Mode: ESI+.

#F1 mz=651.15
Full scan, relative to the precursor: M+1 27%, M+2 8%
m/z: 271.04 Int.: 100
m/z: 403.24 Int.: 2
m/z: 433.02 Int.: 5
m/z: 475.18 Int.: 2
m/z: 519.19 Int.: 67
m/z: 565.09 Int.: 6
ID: Ion formula C29H31O17+; adduct and structure open. A better scan would help confirm this. Retention time: 90.1 min. Collision energy 35.

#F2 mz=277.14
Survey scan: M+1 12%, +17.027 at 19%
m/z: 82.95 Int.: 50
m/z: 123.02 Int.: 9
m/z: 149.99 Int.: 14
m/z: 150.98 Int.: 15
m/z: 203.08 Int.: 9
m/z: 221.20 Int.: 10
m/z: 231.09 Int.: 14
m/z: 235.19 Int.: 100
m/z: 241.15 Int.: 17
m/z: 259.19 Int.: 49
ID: Tentative composition C16H21O4+. This spectrum alone may not be enough to confirm it. Retention time: 89.6 min. Collision energy 35.

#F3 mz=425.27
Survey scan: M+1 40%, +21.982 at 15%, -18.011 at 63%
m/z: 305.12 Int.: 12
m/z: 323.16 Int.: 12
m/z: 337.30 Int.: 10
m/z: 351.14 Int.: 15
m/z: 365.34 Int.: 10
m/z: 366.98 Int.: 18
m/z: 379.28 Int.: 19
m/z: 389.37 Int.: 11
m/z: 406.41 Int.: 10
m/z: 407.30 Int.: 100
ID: Tentative composition C27H37O4+. This spectrum alone may not be enough to confirm it. Retention time: 90.3 min. Collision energy 35.

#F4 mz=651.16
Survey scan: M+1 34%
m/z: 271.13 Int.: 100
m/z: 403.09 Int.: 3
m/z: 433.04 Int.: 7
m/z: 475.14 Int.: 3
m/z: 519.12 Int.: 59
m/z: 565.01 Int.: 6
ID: Ion formula C29H31O17+; adduct and structure open. A better scan would help confirm this. Retention time: 90.2 min. Collision energy 35.

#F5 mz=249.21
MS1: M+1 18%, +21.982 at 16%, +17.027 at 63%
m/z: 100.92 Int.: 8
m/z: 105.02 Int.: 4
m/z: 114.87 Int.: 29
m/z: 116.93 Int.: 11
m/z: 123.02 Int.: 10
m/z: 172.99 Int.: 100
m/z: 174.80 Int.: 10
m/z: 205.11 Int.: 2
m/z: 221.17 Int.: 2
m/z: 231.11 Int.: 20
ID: Ion formula C13H29O4+; adduct and structure open. A better scan would help confirm this. Retention time: 90.2 min. Collision energy 35.

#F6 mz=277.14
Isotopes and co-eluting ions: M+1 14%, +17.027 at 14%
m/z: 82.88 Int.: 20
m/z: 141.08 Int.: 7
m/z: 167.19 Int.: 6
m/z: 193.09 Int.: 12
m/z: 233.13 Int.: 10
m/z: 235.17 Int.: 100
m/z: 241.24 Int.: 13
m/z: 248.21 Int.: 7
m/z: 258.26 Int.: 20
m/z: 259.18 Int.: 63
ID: Tentative composition C16H21O4+. This spectrum alone may not be enough to confirm it. Retention time: 89.7 min. Collision energy 35.

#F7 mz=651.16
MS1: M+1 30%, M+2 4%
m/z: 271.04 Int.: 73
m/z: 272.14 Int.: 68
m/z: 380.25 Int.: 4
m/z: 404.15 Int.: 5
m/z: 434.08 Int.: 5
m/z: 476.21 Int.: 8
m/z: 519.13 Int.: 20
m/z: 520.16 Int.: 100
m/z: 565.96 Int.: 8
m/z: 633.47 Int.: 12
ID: Ion formula C29H31O17+; adduct and structure open. A better scan would help confirm this. Retention time: 89.9 min. Collision energy 35.

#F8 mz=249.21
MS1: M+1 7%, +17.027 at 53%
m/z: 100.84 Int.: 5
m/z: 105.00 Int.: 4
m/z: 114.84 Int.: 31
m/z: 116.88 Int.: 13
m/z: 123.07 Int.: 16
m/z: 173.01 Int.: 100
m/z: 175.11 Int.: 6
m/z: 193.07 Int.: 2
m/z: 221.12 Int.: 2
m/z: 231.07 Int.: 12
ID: Tentative composition C13H29O4+. This spectrum alone may not be enough to confirm it. Retention time: 89.6 min. Collision energy 35.

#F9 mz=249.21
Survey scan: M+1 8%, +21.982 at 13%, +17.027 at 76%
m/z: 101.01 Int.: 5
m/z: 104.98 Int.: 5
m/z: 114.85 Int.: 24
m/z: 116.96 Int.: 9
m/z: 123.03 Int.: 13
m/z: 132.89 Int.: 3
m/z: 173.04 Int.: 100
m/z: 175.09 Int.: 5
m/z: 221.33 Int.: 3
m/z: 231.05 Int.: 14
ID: Ion formula C13H29O4+; adduct and structure open. A better scan would help confirm this. Retention time: 90.2 min. Collision energy 35.

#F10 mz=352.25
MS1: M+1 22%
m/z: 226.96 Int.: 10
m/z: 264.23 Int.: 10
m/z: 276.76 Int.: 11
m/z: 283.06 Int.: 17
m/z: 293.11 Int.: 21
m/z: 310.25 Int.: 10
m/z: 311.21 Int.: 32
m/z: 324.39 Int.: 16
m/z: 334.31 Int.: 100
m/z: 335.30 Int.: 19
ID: Tentative composition C20H34NO4+. A better scan would help confirm this. Retention time: 90.5 min. Collision energy 35.

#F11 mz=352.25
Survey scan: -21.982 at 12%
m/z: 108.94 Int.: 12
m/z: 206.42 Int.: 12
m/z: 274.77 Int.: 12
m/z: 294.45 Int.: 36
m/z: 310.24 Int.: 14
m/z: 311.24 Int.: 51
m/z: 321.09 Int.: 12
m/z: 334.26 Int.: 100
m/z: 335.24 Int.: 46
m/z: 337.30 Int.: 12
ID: Tentative composition C20H34NO4+. A better scan would help confirm this. Retention time: 90.5 min. Collision energy 35.

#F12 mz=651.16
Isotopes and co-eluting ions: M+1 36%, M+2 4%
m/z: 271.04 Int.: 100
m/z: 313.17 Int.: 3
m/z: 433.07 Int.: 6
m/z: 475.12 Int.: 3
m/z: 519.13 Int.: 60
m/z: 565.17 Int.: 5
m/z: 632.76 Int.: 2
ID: Ion formula C29H31O17+; adduct and structure open. A better scan would help confirm this. Retention time: 89.5 min. Collision energy 35.

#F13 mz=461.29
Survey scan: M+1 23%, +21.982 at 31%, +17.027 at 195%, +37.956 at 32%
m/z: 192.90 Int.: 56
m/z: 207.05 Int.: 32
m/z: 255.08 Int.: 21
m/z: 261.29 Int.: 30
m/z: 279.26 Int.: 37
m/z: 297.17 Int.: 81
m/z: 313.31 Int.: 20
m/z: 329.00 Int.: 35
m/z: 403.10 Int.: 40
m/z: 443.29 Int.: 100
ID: Tentative composition C27H41O6+. This spectrum alone may not be enough to confirm it. Retention time: 90.3 min. Collision energy 35.

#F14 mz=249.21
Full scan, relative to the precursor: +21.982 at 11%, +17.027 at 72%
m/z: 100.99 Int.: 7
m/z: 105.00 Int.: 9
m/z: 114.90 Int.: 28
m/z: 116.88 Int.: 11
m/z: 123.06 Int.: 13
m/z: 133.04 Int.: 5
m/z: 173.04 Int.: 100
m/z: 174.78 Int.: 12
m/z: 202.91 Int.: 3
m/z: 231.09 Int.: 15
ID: Tentative composition C13H29O4+. This spectrum alone may not be enough to confirm it. Retention time: 89.6 min. Collision energy 35.

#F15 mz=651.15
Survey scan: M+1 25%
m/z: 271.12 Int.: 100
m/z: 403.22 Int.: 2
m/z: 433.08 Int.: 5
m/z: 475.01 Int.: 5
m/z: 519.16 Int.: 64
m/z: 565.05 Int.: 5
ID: Ion formula C29H31O17+; adduct and structure open. A better scan would help confirm this. Retention time: 89.5 min. Collision energy 35.

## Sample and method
Listed for the study as a whole: Petroselinum crispum, blank sample
Acquired on: LTQ-FT (Thermo Fisher Scientific)
Sample: treatment: greenhouse grown, 15N labeled; tissue: shoot; cultivar: Paramount; organism: Petroselinum crispum
Data set: LC-MS analysis of parsley
Accession: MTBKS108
